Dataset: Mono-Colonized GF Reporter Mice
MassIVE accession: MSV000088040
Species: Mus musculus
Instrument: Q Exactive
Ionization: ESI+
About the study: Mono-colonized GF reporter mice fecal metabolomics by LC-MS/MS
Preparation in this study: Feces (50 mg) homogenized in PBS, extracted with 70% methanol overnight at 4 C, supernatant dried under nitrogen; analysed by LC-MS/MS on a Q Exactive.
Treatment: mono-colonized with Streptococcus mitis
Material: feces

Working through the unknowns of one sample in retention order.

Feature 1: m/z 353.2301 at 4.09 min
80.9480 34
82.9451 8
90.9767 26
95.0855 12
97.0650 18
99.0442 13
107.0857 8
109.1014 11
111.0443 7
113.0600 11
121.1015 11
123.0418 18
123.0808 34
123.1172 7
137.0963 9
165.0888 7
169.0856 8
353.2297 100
Ion C18H34NaO5+, likely [M+Na]+ of C18H34O5; structure open. This scan alone may not settle the call.
Annotated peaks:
  95.0855: C7H11+
  97.0650: C6H9O+
  99.0442: C5H7O2+
  107.0857: C8H11+
  109.1014: C8H13+
  111.0443: C6H7O2+
  113.0600: C6H9O2+
  121.1015: C9H13+
  123.0418: C5H8NaO2+
  123.1172: C9H15+
  137.0963: C9H13O+
  165.0888: C8H14NaO2+
  169.0856: C9H13O3+
  353.2297: C18H34NaO5+ (precursor)

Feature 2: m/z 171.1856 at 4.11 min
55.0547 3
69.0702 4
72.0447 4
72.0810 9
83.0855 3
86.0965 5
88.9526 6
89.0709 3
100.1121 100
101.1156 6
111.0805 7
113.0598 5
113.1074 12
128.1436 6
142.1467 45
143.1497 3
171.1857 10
Ion C10H23N2+, likely [M+H]+ of C10H22N2; structure open.
Annotated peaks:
  72.0810: C4H10N+ (C6H13N lost)
  86.0965: C5H12N+ (C5H11N lost)
  100.1121: C6H14N+ (C4H9N lost)
  113.1074: C6H13N2+ (C4H10 lost)
  128.1436: C8H18N+ (C2H5N lost)
  171.1857: C10H23N2+ (precursor)
Candidates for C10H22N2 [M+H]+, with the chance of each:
  0.17 N,N,N',N'-tetraethylethene-1,2-diamine, CCN(C=CN(CC)CC)CC
  0.83 other

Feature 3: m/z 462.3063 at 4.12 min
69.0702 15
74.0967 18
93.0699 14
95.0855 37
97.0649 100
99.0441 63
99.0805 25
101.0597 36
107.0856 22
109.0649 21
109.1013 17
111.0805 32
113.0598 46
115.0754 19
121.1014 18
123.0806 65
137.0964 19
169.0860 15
Best ion formula, uncertain: C23H44NO8+.
Annotated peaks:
  69.0702: C5H9+
  93.0699: C7H9+
  95.0855: C7H11+
  97.0649: C6H9O+
  99.0441: C5H7O2+
  99.0805: C6H11O+
  101.0597: C5H9O2+
  107.0856: C8H11+
  109.0649: C7H9O+
  109.1013: C8H13+
  111.0805: C7H11O+
  113.0598: C6H9O2+
  115.0754: C6H11O2+
  121.1014: C9H13+
  137.0964: C9H13O+
  169.0860: C9H13O3+

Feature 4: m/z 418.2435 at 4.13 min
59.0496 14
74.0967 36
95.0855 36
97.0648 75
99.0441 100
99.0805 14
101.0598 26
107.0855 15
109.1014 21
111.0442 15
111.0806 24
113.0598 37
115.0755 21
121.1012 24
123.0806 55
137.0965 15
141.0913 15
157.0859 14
Best ion formula, uncertain: C20H36NO8+.
Annotated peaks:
  59.0496: C3H7O+
  95.0855: C7H11+
  97.0648: C6H9O+
  99.0441: C5H7O2+
  99.0805: C6H11O+
  101.0598: C5H9O2+
  107.0855: C8H11+
  109.1014: C8H13+
  111.0442: C6H7O2+
  111.0806: C7H11O+
  113.0598: C6H9O2+
  115.0755: C6H11O2+
  121.1012: C9H13+
  137.0965: C9H13O+
  141.0913: C8H13O2+
  157.0859: C8H13O3+

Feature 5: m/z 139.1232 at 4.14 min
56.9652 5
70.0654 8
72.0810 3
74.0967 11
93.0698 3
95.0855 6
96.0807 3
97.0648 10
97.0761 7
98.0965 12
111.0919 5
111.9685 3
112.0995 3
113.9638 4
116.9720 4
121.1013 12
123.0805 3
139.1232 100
Best ion formula, uncertain: C8H15N2+. This spectrum alone may not be enough to confirm it.
Annotated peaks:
  70.0654: C4H8N+ (C4H7N lost)
  72.0810: C4H10N+ (C4H5N lost)
  74.0967: C4H12N+ (C4H3N lost)
  93.0698: C7H9+ (CH6N2 lost)
  95.0855: C7H11+ (CH4N2 lost)
  96.0807: C6H10N+ (C2H5N lost)
  97.0761: C5H9N2+ (C3H6 lost)
  98.0965: C6H12N+ (C2H3N lost)
  111.0919: C6H11N2+ (C2H4 lost)
  139.1232: C8H15N2+ (precursor)

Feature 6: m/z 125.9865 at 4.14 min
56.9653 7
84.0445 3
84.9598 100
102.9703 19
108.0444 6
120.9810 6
Probably not a sample metabolite as such: calcium adduct ion, CaC3H4NO2+.

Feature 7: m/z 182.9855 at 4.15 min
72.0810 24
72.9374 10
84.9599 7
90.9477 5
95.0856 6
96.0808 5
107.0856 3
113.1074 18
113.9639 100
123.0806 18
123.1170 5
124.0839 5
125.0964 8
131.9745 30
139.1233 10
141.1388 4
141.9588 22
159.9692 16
Reads as inorganic or metal-containing ion.

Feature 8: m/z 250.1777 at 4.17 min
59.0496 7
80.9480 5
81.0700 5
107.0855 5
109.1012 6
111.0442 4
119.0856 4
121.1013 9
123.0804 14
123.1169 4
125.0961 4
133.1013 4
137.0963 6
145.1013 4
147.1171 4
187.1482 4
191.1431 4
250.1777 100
Tentatively 13-aminotridec-8-enoic acid, NCCCCC=CCCCCCCC(=O)O or a related isomer (C13H25NO2, [M+Na]+). Class: Fatty Acyls. This ion alone may not settle the call.
Annotated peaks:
  59.0496: C3H7O+
  81.0700: C6H9+
  107.0855: C8H11+
  109.1012: C8H13+
  111.0442: C6H7O2+
  119.0856: C9H11+
  121.1013: C9H13+
  123.1169: C9H15+
  125.0961: C8H13O+
  133.1013: C10H13+
  137.0963: C9H13O+
  145.1013: C11H13+
  147.1171: C11H15+
  191.1431: C13H19O+ (H6NNaO lost)
  250.1777: C13H25NNaO2+ (precursor)

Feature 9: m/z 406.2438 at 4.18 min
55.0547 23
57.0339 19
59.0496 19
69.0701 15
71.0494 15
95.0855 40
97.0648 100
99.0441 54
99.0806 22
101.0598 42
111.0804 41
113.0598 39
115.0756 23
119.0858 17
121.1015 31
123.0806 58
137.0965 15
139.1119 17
Ion C19H36NO8+, likely [M+NH4]+ of C19H32O8; structure open.
Annotated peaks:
  55.0547: C4H7+
  57.0339: C3H5O+
  59.0496: C3H7O+
  69.0701: C5H9+
  71.0494: C4H7O+
  95.0855: C7H11+
  97.0648: C6H9O+
  99.0441: C5H7O2+
  99.0806: C6H11O+
  101.0598: C5H9O2+
  111.0804: C7H11O+
  113.0598: C6H9O2+
  115.0756: C6H11O2+
  119.0858: C9H11+
  121.1015: C9H13+
  137.0965: C9H13O+
  139.1119: C9H15O+

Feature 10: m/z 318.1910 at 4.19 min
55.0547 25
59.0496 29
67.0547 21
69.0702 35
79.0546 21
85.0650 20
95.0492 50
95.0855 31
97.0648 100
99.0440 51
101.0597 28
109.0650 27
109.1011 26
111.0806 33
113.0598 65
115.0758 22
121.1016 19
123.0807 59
Ion C15H28NO6+, likely [M+NH4]+ of C15H24O6; structure open.
Annotated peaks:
  55.0547: C4H7+
  59.0496: C3H7O+
  67.0547: C5H7+
  69.0702: C5H9+
  79.0546: C6H7+
  85.0650: C5H9O+
  95.0492: C6H7O+
  95.0855: C7H11+
  97.0648: C6H9O+
  99.0440: C5H7O2+
  101.0597: C5H9O2+
  109.0650: C7H9O+
  109.1011: C8H13+
  111.0806: C7H11O+
  113.0598: C6H9O2+
  115.0758: C6H11O2+
  121.1016: C9H13+

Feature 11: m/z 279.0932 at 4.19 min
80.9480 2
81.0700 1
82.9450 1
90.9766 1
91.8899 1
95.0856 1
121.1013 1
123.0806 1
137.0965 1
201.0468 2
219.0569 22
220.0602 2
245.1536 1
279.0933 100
Best ion formula, uncertain: C18H16OP+.

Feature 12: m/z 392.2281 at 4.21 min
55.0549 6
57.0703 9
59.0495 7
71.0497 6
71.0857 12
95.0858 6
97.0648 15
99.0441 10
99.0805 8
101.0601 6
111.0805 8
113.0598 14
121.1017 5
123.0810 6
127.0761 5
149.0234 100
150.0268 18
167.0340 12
Best ion formula, uncertain: C18H34NO8+.
Annotated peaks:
  55.0549: C4H7+
  57.0703: C4H9+
  59.0495: C3H7O+
  71.0497: C4H7O+
  71.0857: C5H11+
  95.0858: C7H11+
  97.0648: C6H9O+
  99.0441: C5H7O2+
  99.0805: C6H11O+
  101.0601: C5H9O2+
  111.0805: C7H11O+
  113.0598: C6H9O2+
  121.1017: C9H13+
  127.0761: C7H11O2+
  149.0234: C8H5O3+
  167.0340: C8H7O4+

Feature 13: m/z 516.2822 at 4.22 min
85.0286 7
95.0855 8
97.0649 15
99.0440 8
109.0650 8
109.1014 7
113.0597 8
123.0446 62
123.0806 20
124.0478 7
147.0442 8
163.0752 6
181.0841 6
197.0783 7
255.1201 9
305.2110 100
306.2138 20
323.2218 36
Ion C25H42NO10+, likely [M+NH4]+ of C25H38O10; structure open.
Annotated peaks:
  85.0286: C4H5O2+
  95.0855: C7H11+
  97.0649: C6H9O+
  99.0440: C5H7O2+
  109.0650: C7H9O+
  109.1014: C8H13+
  113.0597: C6H9O2+
  123.0446: C7H7O2+
  147.0442: C9H7O2+
  163.0752: C10H11O2+
  305.2110: C19H29O3+
  323.2218: C19H31O4+

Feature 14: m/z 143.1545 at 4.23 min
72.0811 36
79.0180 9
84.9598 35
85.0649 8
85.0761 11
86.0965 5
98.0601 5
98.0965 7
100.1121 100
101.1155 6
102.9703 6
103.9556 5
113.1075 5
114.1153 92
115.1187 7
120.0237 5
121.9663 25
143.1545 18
Ion C8H19N2+, likely [M+H]+ of C8H18N2; structure open.
Annotated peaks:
  72.0811: C4H10N+ (C4H9N lost)
  85.0761: C4H9N2+ (C4H10 lost)
  86.0965: C5H12N+ (C3H7N lost)
  98.0965: C6H12N+ (C2H7N lost)
  100.1121: C6H14N+ (C2H5N lost)
  113.1075: C6H13N2+ (C2H6 lost)
  143.1545: C8H19N2+ (precursor)

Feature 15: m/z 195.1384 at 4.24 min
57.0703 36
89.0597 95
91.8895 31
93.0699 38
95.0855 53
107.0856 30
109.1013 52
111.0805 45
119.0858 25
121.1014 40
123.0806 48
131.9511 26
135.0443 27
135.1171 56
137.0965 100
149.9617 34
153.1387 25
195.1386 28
Ion C12H19O2+, likely [M+H]+ of C12H18O2; structure open.
Annotated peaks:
  57.0703: C4H9+
  93.0699: C7H9+
  95.0855: C7H11+
  107.0856: C8H11+ (C4H8O2 lost)
  109.1013: C8H13+ (C4H6O2 lost)
  111.0805: C7H11O+ (C5H8O lost)
  119.0858: C9H11+ (C3H8O2 lost)
  121.1014: C9H13+ (C3H6O2 lost)
  135.1171: C10H15+ (C2H4O2 lost)
  137.0965: C9H13O+ (C3H6O lost)
  195.1386: C12H19O2+ (precursor)

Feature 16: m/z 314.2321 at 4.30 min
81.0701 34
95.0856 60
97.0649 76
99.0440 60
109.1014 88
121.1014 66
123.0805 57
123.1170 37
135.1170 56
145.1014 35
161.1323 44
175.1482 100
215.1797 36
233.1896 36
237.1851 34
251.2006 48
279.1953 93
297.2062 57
Ion C17H32NO4+, likely [M+NH4]+ of C17H28O4; structure open.
Annotated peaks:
  81.0701: C6H9+
  95.0856: C7H11+
  97.0649: C6H9O+
  99.0440: C5H7O2+
  109.1014: C8H13+
  121.1014: C9H13+
  123.1170: C9H15+
  135.1170: C10H15+
  145.1014: C11H13+
  161.1323: C12H17+
  215.1797: C16H23+ (CH9NO4 lost)
  233.1896: C16H25O+ (CH7NO3 lost)
  237.1851: C15H25O2+ (C2H7NO2 lost)
  251.2006: C16H27O2+ (CH5NO2 lost)
  279.1953: C17H27O3+ (H2O + NH3 lost)
  297.2062: C17H29O4+ (NH3 lost)
Candidates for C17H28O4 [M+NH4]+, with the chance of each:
  0.10 10-Deoxymethynolide, CCC1OC(=O)C(C)C(O)C(C)CC(C)C(=O)C=CC1C
  0.90 other

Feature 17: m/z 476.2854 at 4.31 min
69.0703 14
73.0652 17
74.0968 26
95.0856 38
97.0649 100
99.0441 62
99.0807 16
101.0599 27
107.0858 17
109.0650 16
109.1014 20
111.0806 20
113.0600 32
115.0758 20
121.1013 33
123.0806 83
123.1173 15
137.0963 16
Best ion formula, uncertain: C23H42NO9+.
Annotated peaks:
  69.0703: C5H9+
  73.0652: C4H9O+
  95.0856: C7H11+
  97.0649: C6H9O+
  99.0441: C5H7O2+
  99.0807: C6H11O+
  101.0599: C5H9O2+
  107.0858: C8H11+
  109.0650: C7H9O+
  109.1014: C8H13+
  111.0806: C7H11O+
  113.0600: C6H9O2+
  115.0758: C6H11O2+
  121.1013: C9H13+
  123.1173: C9H15+
  137.0963: C9H13O+

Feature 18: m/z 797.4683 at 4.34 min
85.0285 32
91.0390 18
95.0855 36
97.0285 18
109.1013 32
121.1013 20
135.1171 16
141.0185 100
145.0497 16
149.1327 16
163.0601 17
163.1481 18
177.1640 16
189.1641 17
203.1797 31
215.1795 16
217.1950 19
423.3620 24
Tentatively Soyasaponin III, CC1(C)CC(O)C2(C)CCC3(C)C(=CCC4C5(C)CCC(OC6OC(C(=O)O)C(O)C(O)C6OC6OC(CO)C(O)C(O)C6O)C(C)(CO)C5CCC43C)C2C1 or a related isomer (C42H68O14, [M+H]+).
Annotated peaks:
  85.0285: C4H5O2+
  91.0390: C3H7O3+
  95.0855: C7H11+
  97.0285: C5H5O2+
  109.1013: C8H13+
  121.1013: C9H13+
  135.1171: C10H15+
  141.0185: C6H5O4+
  145.0497: C6H9O4+
  149.1327: C11H17+
  163.0601: C6H11O5+
  163.1481: C12H19+
  177.1640: C13H21+
  189.1641: C14H21+
  203.1797: C15H23+
  215.1795: C16H23+
  217.1950: C16H25+
  423.3620: C30H47O+
Candidates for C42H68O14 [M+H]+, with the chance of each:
  0.29 Soyasaponin III, CC1(C)CC(O)C2(C)CCC3(C)C(=CCC4C5(C)CCC(OC6OC(C(=O)O)C(O)C(O)C6OC6OC(CO)C(O)C(O)C6O)C(C)(CO)C5CCC43C)C2C1
  0.71 other

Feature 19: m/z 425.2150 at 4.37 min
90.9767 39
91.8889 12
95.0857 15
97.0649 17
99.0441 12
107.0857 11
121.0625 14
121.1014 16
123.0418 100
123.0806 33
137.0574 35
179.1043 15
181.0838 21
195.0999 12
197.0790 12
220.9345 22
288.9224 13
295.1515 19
Ion C20H34NaO8+, likely [M+Na]+ of C20H34O8; structure open.
Annotated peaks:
  95.0857: C7H11+
  97.0649: C6H9O+
  99.0441: C5H7O2+
  107.0857: C8H11+
  121.0625: C6H10NaO+
  121.1014: C9H13+
  123.0418: C5H8NaO2+
  137.0574: C6H10NaO2+
  179.1043: C9H16NaO2+
  181.0838: C8H14NaO3+
  195.0999: C9H16NaO3+
  197.0790: C8H14NaO4+
  295.1515: C14H24NaO5+

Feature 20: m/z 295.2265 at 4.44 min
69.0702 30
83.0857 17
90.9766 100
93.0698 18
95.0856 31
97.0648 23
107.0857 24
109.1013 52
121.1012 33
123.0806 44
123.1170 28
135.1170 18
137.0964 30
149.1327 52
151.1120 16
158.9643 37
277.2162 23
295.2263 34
The ion is C18H31O3+.
Annotated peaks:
  69.0702: C5H9+
  83.0857: C6H11+
  93.0698: C7H9+
  95.0856: C7H11+
  97.0648: C6H9O+
  107.0857: C8H11+
  109.1013: C8H13+
  121.1012: C9H13+
  123.1170: C9H15+
  135.1170: C10H15+
  137.0964: C9H13O+
  149.1327: C11H17+
  151.1120: C10H15O+
  277.2162: C18H29O2+ (H2O lost)
  295.2263: C18H31O3+ (precursor)

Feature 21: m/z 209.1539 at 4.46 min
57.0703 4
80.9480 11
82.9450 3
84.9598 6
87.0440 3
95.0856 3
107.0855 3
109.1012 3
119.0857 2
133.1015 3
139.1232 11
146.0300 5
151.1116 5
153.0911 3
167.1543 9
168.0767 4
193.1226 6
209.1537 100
The ion is C13H21O2+. This scan alone may not settle the call.

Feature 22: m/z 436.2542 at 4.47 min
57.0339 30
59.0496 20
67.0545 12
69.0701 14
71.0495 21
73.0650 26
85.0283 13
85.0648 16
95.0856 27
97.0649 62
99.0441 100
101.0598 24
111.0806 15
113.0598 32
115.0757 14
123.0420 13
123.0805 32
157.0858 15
Best ion formula, uncertain: C20H38NO9+.
Annotated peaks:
  57.0339: C3H5O+
  59.0496: C3H7O+
  67.0545: C5H7+
  69.0701: C5H9+
  71.0495: C4H7O+
  73.0650: C4H9O+
  85.0283: C4H5O2+
  85.0648: C5H9O+
  95.0856: C7H11+
  97.0649: C6H9O+
  99.0441: C5H7O2+
  101.0598: C5H9O2+
  111.0806: C7H11O+
  113.0598: C6H9O2+
  115.0757: C6H11O2+
  157.0858: C8H13O3+

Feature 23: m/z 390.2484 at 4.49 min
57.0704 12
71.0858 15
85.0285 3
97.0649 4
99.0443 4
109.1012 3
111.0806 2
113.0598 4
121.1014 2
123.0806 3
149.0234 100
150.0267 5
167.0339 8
Best ion formula, uncertain: C19H36NO7+. This scan alone may not settle the call.
Annotated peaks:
  57.0704: C4H9+
  71.0858: C5H11+
  97.0649: C6H9O+
  99.0443: C5H7O2+
  149.0234: C8H5O3+
  167.0339: C8H7O4+

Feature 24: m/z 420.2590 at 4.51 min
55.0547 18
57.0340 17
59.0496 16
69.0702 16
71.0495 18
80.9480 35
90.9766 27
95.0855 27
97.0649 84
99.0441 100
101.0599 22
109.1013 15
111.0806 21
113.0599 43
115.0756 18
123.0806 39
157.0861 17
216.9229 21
Ion C20H38NO8+, likely [M+NH4]+ of C20H34O8; structure open.
Annotated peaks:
  55.0547: C4H7+
  57.0340: C3H5O+
  59.0496: C3H7O+
  69.0702: C5H9+
  71.0495: C4H7O+
  95.0855: C7H11+
  97.0649: C6H9O+
  99.0441: C5H7O2+
  101.0599: C5H9O2+
  109.1013: C8H13+
  111.0806: C7H11O+
  113.0599: C6H9O2+
  115.0756: C6H11O2+
  157.0861: C8H13O3+

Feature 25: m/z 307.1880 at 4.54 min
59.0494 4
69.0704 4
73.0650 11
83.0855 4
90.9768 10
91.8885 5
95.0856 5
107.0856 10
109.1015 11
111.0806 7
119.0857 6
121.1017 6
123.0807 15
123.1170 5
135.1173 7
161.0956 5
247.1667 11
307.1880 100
Best ion formula, uncertain: C16H28NaO4+.
Annotated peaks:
  59.0494: C3H7O+
  69.0704: C5H9+
  73.0650: C4H9O+
  83.0855: C6H11+
  95.0856: C7H11+
  107.0856: C8H11+
  109.1015: C8H13+
  111.0806: C7H11O+
  119.0857: C9H11+
  121.1017: C9H13+
  123.1170: C9H15+
  135.1173: C10H15+
  161.0956: C11H13O+
  247.1667: C14H24NaO2+ (C2H4O2 lost)
  307.1880: C16H28NaO4+ (precursor)
